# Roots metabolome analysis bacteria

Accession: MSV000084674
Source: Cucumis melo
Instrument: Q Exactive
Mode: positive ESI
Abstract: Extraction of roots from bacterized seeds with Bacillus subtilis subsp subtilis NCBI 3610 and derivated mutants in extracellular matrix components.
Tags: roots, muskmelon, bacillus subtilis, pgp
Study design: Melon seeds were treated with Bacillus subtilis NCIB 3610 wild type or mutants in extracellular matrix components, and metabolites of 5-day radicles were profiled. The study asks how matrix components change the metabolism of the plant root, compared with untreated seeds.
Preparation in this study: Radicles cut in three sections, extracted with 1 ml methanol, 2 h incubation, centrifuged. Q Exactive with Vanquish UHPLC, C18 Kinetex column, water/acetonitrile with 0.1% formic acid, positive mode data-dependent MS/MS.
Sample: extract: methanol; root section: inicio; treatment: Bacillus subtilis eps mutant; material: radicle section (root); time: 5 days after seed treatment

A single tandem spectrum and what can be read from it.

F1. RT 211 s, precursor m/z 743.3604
351.1408 154 C16H24NaO7+
683.3398 999 C36H52NaO11+ (C2H4O2 lost)
743.3622 530 C38H56NaO13+ (precursor)
Call: Tentatively Cucurbitacin B 2-O-beta-D-glucoside, CC(=O)OC(C)(C)C=CC(=O)C(C)(O)C1C(O)CC2(C)C3CC=C4C(CC(OC5OC(CO)C(O)C(O)C5O)C(=O)C4(C)C)C3(C)C(=O)CC12C or a related isomer (C38H56O13, [M+Na]+).
Chance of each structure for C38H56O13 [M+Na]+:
  0.51 Cucurbitacin B 2-O-beta-D-glucoside, CC(=O)OC(C)(C)C=CC(=O)C(C)(O)C1C(O)CC2(C)C3CC=C4C(CC(OC5OC(CO)C(O)C(O)C5O)C(=O)C4(C)C)C3(C)C(=O)CC12C
  0.06 CC(=O)OC(C)(C)CCC(=O)C(C)(O)C1C(OC2OC(CO)C(O)C(O)C2O)CC2(C)C3CC=C4C(C=C(O)C(=O)C4(C)C)C3(C)C(=O)CC12C
  0.03 CC(=O)OC(C)(C(=O)C=CC(C)(C)O)C1C(O)CC2(C)C3CC=C4C(CC(OC5OC(CO)C(O)C(O)C5O)C(=O)C4(C)C)C3(C)C(=O)CC12C (in silico)
  0.40 other
